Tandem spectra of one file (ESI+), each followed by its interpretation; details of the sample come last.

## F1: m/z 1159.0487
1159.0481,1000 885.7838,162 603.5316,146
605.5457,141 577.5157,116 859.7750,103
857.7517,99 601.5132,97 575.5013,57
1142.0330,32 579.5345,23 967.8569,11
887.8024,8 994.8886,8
Composition C73H140NO8+; not identified further. Elutes at 11.5 min.

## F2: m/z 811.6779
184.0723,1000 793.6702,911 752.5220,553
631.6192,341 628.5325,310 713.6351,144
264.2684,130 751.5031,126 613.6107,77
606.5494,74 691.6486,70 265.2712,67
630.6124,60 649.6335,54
Losses from the precursor: H2O to 793.6702, C6H12O6 to 631.6192. Elutes at 11.6 min.

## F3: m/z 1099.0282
1099.0320,1000[C71H136NO6+ precursor] 799.7499,164[C53H99O4+] 801.7667,160[C53H101O4+]
601.5165,132 1082.0050,30[C71H133O6+ (loss of NH3)] 827.7829,18[C55H103O4+]
573.4852,15 825.7632,15 575.4999,11
603.5289,6
Best ion formula, uncertain: C71H136NO6+. Elutes at 12.8 min.

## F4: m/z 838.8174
565.5518,1000[C37H73O3+] 838.8129,415[C53H108NO5+ precursor] 537.5211,299[C35H69O3+]
779.5983,141 551.5001,124 821.7909,100[C53H105O5+ (loss of NH3)]
593.5773,73 579.5206,41 773.5186,41
579.5443,33 655.6247,33
Best ion formula, uncertain: C53H108NO5+. Elutes at 11.2 min.

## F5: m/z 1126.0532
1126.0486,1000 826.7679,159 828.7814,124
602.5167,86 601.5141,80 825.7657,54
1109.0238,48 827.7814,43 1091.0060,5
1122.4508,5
Best ion formula, uncertain: C73H138NO6+. Class: Glycerolipids. The selected precursor is its M+1 isotope peak. Elutes at 12.6 min.

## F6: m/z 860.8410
860.8362,1000[C56H110NO4+ precursor] 563.5728,476[C38H75O2+] 561.5580,341[C38H73O2+]
587.5714,188 675.6232,131 589.5905,123[C40H77O2+]
559.5424,61[C38H71O2+] 184.0722,55[C9H12O4+•] 563.5035,43[C36H67O4+]
575.4975,40 587.5024,39 561.4826,33
601.5184,28 843.8154,24[C56H107O4+ (loss of NH3)]
Best ion formula, uncertain: C56H110NO4+. Elutes at 11.4 min.

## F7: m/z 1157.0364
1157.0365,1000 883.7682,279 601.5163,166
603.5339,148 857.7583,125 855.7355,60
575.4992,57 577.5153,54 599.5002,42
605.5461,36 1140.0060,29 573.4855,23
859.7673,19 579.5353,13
Composition C73H138NO8+; not identified further. Elutes at 11.4 min.

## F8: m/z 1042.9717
1042.9691,1000[C67H128NO6+ precursor] 745.7024,177[C49H93O4+] 743.6874,117[C49H91O4+]
601.5162,110[C39H69O4+] 771.7181,97[C51H95O4+] 573.4836,76
1025.9420,29[C67H125O6+ (loss of NH3)] 769.7000,15 575.4996,8[C37H67O4+]
747.7188,7 1039.6306,6 773.7296,5
Best ion formula, uncertain: C67H128NO6+. Elutes at 12.0 min.

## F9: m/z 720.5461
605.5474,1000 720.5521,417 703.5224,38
Formula candidates: C39H79NO8P+ (100% of fragment height). Elutes at 14.0 min.

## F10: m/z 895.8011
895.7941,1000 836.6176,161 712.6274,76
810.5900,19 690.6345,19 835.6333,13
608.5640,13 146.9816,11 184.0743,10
Composition C57H108NaO5+; not identified further. This ion alone may not settle the call. Elutes at 11.2 min.

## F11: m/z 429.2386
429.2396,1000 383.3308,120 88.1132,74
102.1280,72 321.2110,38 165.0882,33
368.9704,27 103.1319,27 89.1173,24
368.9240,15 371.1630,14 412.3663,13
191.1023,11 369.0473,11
By mass alone: 102.1280 C6H16N+. Elutes at 11.9 min.

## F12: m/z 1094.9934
1094.9980,1000[C71H132NO6+ precursor] 797.7332,198[C53H97O4+] 599.4986,107
1077.9735,97[C71H129O6+ (loss of NH3)] 795.7147,32[C52H93NO4+•] 799.7492,31[C53H99O4+]
1009.9184,15[C66H121O6+ (loss of C5H11N)] 823.7518,10[C55H99O4+] 1059.9707,6
Best ion formula, uncertain: C71H132NO6+. Elutes at 12.0 min.

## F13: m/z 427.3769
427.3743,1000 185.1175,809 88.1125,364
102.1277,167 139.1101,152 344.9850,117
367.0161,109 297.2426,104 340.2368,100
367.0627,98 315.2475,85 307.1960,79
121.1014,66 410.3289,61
Best ion formula, uncertain: C26H51O4+. This ion alone may not settle the call. Elutes at 15.8 min.

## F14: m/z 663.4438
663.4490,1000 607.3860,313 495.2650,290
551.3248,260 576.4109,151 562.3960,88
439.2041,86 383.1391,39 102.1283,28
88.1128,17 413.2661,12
Losses from the precursor: C4H8 to 607.3860. By mass alone: 102.1283 C6H16N+, 88.1128 C5H14N+. Elutes at 15.1 min.

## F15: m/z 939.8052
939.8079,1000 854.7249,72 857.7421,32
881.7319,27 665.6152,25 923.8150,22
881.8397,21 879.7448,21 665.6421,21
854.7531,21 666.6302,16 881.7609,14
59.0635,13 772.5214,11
Best ion formula, uncertain: C59H112KO5+. This ion alone may not settle the call. Elutes at 11.4 min.

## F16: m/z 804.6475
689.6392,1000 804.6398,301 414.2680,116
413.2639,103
Best ion formula, uncertain: C45H91NO8P+. Elutes at 11.4 min.

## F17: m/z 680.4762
663.4497,1000[C42H64O4P+ (loss of NH3)] 607.3871,328[C38H56O4P+ (loss of C4H11N)] 680.4716,308
551.3251,218[C34H48O4P+] 495.2612,200 439.2009,42[C26H32O4P+]
[M+NH4]+ of C42H63O4P; probably Tris(2,4-di-tert-butylphenyl)phosphate, CC(C)(C)c1ccc(OP(=O)(Oc2ccc(C(C)(C)C)cc2C(C)(C)C)Oc2ccc(C(C)(C)C)cc2C(C)(C)C)c(C(C)(C)C)c1 or a near isomer. Class: Organic phosphoric acids and derivatives. Elutes at 16.0 min.
Possible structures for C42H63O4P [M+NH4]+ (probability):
Tris(2,4-di-tert-butylphenyl)phosphate, CC(C)(C)c1ccc(OP(=O)(Oc2ccc(C(C)(C)C)cc2C(C)(C)C)Oc2ccc(C(C)(C)C)cc2C(C)(C)C)c(C(C)(C)C)c1, p=36%
tris(3,5-ditert-butylphenyl) phosphate, CC(C)(C)c1cc(OP(=O)(Oc2cc(C(C)(C)C)cc(C(C)(C)C)c2)Oc2cc(C(C)(C)C)cc(C(C)(C)C)c2)cc(C(C)(C)C)c1, p=4%
something else, p=60%

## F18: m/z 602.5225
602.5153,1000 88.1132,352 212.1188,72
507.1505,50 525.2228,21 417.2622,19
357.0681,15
Formula candidates: C37H68N3O3+ (50% of fragment height). By mass alone: 88.1132 C5H14N+. Elutes at 14.5 min.

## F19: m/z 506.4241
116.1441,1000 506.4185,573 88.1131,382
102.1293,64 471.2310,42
By mass alone: 116.1441 C7H18N+, 88.1131 C5H14N+. Elutes at 12.9 min.

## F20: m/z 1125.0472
1125.0452,1000[C73H138NO6+ precursor] 825.7651,183[C55H101O4+] 827.7801,158[C55H103O4+]
601.5159,146 1108.0195,47[C73H135O6+ (loss of NH3)] 1121.4485,6
1090.0066,6
Best ion formula, uncertain: C73H138NO6+. Elutes at 12.7 min.

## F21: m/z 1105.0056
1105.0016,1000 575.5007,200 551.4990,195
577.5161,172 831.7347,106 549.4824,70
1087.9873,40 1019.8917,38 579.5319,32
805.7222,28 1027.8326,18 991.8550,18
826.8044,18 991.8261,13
Composition C69H134NO8+; not identified further. Elutes at 11.3 min.

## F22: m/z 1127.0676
1127.0624,1000[C73H140NO6+ precursor] 827.7811,356[C55H103O4+] 603.5321,167
1110.0383,25[C73H137O6+ (loss of NH3)] 829.7942,16 825.7672,12
Best ion formula, uncertain: C73H140NO6+. Elutes at 13.0 min.

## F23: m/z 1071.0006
1071.0005,1000[C69H132NO6+ precursor] 773.7337,152[C51H97O4+] 797.7332,122[C53H97O4+]
771.7177,109[C51H95O4+] 575.5015,108 601.5180,50[C39H69O4+]
799.7490,37[C53H99O4+] 1053.9747,33[C69H129O6+ (loss of NH3)] 603.5307,15[C39H71O4+]
547.4711,12 825.7646,11[C55H101O4+] 1067.5665,6
Best ion formula, uncertain: C69H132NO6+. Elutes at 12.2 min.

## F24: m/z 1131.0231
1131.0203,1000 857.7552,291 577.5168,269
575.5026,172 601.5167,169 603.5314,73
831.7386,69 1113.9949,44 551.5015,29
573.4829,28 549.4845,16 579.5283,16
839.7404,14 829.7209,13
Likely formula C71H132O8 ([M+NH4]+, ion C71H136NO8+). Elutes at 11.3 min.

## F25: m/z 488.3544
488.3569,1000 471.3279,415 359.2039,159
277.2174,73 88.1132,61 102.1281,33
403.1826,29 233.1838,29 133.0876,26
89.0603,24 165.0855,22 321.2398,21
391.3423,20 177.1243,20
Losses from the precursor: NH3 to 471.3279. By mass alone: 102.1281 C6H16N+, 89.0603 C4H9O2+, 88.1132 C5H14N+. Elutes at 13.3 min.

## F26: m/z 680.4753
663.4509,1000[C42H64O4P+ (loss of NH3)] 607.3872,315[C38H56O4P+ (loss of C4H11N)] 680.4753,311[C42H67NO4P+ precursor]
551.3268,211[C34H48O4P+] 495.2630,195[C30H40O4P+] 439.2025,49[C26H32O4P+]
[M+NH4]+ of C42H63O4P; probably Tris(2,4-di-tert-butylphenyl)phosphate, CC(C)(C)c1ccc(OP(=O)(Oc2ccc(C(C)(C)C)cc2C(C)(C)C)Oc2ccc(C(C)(C)C)cc2C(C)(C)C)c(C(C)(C)C)c1 or a near isomer. Class: Organic phosphoric acids and derivatives. Elutes at 14.2 min.
Possible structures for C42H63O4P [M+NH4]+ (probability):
Tris(2,4-di-tert-butylphenyl)phosphate, CC(C)(C)c1ccc(OP(=O)(Oc2ccc(C(C)(C)C)cc2C(C)(C)C)Oc2ccc(C(C)(C)C)cc2C(C)(C)C)c(C(C)(C)C)c1, p=36%
tris(3,5-ditert-butylphenyl) phosphate, CC(C)(C)c1cc(OP(=O)(Oc2cc(C(C)(C)C)cc(C(C)(C)C)c2)Oc2cc(C(C)(C)C)cc(C(C)(C)C)c2)cc(C(C)(C)C)c1, p=4%
something else, p=60%

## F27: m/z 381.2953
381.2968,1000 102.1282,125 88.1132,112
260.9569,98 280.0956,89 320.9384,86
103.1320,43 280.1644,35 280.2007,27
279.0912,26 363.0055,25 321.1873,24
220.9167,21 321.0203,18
By mass alone: 102.1282 C6H16N+, 88.1132 C5H14N+. Elutes at 15.7 min.

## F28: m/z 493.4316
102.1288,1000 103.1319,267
Formula candidates: C30H57N2O3+ (49% of fragment height). By mass alone: 102.1288 C6H16N+. Elutes at 12.4 min.

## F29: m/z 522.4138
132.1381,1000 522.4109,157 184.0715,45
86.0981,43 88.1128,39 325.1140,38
Formula candidates: C31H56NO5+ (58% of fragment height). By mass alone: 132.1381 C7H18NO+. Elutes at 13.4 min.

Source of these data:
Sample origin: Mus musculus
Study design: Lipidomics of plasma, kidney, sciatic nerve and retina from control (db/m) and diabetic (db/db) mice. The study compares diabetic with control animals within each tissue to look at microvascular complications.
Health: diabetic
Enos background: +/+
Genotype: db/db
Material: sciatic nerve
Title: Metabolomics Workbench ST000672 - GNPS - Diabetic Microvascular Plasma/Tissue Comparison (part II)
